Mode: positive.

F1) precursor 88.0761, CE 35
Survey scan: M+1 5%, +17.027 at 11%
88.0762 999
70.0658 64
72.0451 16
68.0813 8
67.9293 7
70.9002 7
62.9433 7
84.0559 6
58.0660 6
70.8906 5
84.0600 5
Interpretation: Precursor loses H2O to 70.0658. Low-mass fragments fit 72.0451 C3H6NO+, 70.0658 C4H8N+. Commonly read as 70.0658 (proline immonium), though other structures fit. Retention time: 13.7 min.

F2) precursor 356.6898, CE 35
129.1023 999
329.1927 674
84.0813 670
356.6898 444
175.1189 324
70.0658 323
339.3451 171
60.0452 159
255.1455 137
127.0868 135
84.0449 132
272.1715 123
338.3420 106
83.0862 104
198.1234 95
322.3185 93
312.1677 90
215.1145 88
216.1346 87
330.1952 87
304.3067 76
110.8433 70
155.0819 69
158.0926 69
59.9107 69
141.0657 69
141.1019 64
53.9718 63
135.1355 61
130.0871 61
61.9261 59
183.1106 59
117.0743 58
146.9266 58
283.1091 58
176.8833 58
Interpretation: Low-mass fragments fit 155.0819 C7H11N2O2+, 141.0657 C6H9N2O2+, 129.1023 C6H13N2O+, 127.0868 C6H11N2O+, 84.0813 C5H10N+, 84.0449 C4H6NO+, 83.0862 C6H11+, 70.0658 C4H8N+. Commonly read as 84.0813 (lysine or pipecolate immonium), 70.0658 (proline immonium), though other structures fit. Retention time: 13.7 min.

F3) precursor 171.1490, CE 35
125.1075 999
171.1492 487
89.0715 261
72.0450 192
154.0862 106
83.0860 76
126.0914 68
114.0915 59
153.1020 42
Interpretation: Fragment formulas: 125.1075 C7H13N2+, 89.0715 C3H9N2O+, 83.0860 C6H11+, 72.0450 C3H6NO+. Likely formula C9H18N2O ([M+H]+, ion C9H19N2O+). The spectrum may be mixed. Retention time: 13.8 min.

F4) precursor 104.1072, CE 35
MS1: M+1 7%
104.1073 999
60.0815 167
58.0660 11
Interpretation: Peaks explained: 60.0815 C3H10N+, 58.0660 C3H8N+. Tentative composition C5H14NO+. Retention time: 13.8 min.

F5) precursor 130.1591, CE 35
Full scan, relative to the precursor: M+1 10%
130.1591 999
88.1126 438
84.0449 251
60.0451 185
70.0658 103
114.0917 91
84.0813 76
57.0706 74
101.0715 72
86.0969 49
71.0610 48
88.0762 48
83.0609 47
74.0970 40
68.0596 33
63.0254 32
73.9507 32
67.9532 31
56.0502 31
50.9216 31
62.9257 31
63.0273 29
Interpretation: Assigned ions: 88.1126 C5H14N+, 86.0969 C5H12N+, 74.0970 C4H12N+, 57.0706 C4H9+. The ion is C8H20N+. Retention time: 13.8 min.

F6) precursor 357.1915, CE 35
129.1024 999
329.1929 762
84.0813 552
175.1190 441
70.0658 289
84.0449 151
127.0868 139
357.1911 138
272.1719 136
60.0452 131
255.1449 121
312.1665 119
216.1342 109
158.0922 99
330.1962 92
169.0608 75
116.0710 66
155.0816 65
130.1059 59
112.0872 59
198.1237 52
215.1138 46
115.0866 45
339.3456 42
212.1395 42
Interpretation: Low-mass fragments fit 169.0608 C7H9N2O3+, 155.0816 C7H11N2O2+, 129.1024 C6H13N2O+, 127.0868 C6H11N2O+, 116.0710 C5H10NO2+, 84.0813 C5H10N+, 84.0449 C4H6NO+, 70.0658 C4H8N+. Commonly read as 84.0813 (lysine or pipecolate immonium), 84.0449 (glutamate or glutamine fragment), 70.0658 (proline immonium), though other structures fit. The spectrum may be mixed. Retention time: 13.8 min.

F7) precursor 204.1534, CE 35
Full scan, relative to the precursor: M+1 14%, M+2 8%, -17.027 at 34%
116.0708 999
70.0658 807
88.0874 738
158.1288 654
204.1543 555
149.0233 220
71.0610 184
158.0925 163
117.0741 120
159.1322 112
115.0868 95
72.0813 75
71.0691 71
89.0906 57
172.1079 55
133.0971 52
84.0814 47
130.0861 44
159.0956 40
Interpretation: Tentatively Symmetric dimethylarginine, CN=C(NC)NCCCC(N)C(=O)O or a related isomer (C8H18N4O2, [M+H]+). Class: Carboxylic acids and derivatives. What was isolated is the M+1 isotope of that ion. Retention time: 13.8 min.

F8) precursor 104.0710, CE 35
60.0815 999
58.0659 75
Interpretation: Main product ions: 60.0815 C3H10N+, 58.0659 C3H8N+. Likely formula C4H9NO2 ([M+H]+, ion C4H10NO2+). The spectrum may be mixed. Retention time: 13.8 min.

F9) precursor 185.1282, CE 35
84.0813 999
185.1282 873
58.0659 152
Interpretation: Likely formula C9H16N2O2 ([M+H]+, ion C9H17N2O2+). A better scan would help confirm this. Retention time: 13.8 min.

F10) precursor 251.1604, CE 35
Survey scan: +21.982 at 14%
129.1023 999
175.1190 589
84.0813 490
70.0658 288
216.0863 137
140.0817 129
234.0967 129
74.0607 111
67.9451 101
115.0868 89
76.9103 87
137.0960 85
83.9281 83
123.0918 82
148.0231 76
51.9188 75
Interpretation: Low-mass fragments fit 140.0817 C6H10N3O+, 129.1023 C6H13N2O+, 115.0868 C5H11N2O+, 84.0813 C5H10N+, 74.0607 C3H8NO+, 70.0658 C4H8N+. Commonly read as 84.0813 (lysine or pipecolate immonium), 70.0658 (proline immonium), though other structures fit. Retention time: 13.8 min.

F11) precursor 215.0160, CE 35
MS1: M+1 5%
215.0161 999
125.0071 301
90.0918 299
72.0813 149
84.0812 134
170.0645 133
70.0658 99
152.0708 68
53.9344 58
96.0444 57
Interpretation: Unknown. Retention time: 13.8 min.

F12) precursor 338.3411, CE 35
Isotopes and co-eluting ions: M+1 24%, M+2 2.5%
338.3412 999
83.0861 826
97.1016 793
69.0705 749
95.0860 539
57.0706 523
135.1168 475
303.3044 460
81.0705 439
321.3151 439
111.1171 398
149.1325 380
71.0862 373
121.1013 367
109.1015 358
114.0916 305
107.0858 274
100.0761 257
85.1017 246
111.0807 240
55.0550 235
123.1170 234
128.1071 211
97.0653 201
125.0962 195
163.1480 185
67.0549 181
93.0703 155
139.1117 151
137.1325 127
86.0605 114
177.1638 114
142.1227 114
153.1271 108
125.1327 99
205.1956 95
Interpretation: Fragments: 97.1016 C7H13+, 83.0861 C6H11+. Likely formula C22H43NO ([M+H]+, ion C22H44NO+). Class: Fatty Acyls. Retention time: 13.8 min.

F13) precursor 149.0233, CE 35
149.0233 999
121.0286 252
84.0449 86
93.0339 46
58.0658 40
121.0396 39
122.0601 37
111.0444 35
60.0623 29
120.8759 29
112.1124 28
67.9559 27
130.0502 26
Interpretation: The ion is C8H5O3+. A better scan would help confirm this. Retention time: 13.9 min.

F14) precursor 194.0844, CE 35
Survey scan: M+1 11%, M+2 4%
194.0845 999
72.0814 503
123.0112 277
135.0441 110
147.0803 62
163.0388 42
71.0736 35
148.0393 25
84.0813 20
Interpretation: Fragments: 123.0112 C3H7O3S+, 84.0813 C5H10N+, 72.0814 C4H10N+. Tentatively 3-[2-hydroxypropyl(methyl)amino]propane-1-sulfonic acid, CC(O)CN(C)CCCS(=O)(=O)O or a related isomer (C7H17NO4S, [M+H-H2O]+). Retention time: 13.9 min.
Ranked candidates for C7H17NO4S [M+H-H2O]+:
- 3-[2-hydroxypropyl(methyl)amino]propane-1-sulfonic acid, CC(O)CN(C)CCCS(=O)(=O)O: 0.27
- C[N+](C)(CCO)CCCS(=O)(=O)[O-]: 0.03
- none of these: 0.70

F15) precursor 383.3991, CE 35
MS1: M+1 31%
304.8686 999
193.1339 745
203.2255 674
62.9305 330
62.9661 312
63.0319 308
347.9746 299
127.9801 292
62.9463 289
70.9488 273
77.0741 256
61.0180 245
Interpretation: Tentative composition C24H51N2O+. This ion alone may not settle the call. Some main peaks are unassigned, so the spectrum may be mixed. Retention time: 13.9 min.

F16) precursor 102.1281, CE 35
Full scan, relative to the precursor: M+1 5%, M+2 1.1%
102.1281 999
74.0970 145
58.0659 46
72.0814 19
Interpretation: Peaks explained: 74.0970 C4H12N+, 72.0814 C4H10N+, 58.0659 C3H8N+. [M+H]+ of C6H15N; best candidate, uncertain: Triethylamine, CCN(CC)CC. Class: Organonitrogen compounds. Retention time: 13.9 min.
Ranked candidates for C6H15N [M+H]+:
- Triethylamine, CCN(CC)CC: 0.55
- none of these: 0.45

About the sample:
Organism: Bacteroides thetaiotaomicron
Acquired on: Thermo Q-Exactive HF
Study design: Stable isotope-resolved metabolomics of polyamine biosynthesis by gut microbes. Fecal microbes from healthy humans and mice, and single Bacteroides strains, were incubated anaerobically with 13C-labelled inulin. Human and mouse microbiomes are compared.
Sample: method: HILIC-HRMS; time: 24 h; strain: ATCC 29148; treatment: 13C-labelled inulin tracer; material: microbial cells
Dataset: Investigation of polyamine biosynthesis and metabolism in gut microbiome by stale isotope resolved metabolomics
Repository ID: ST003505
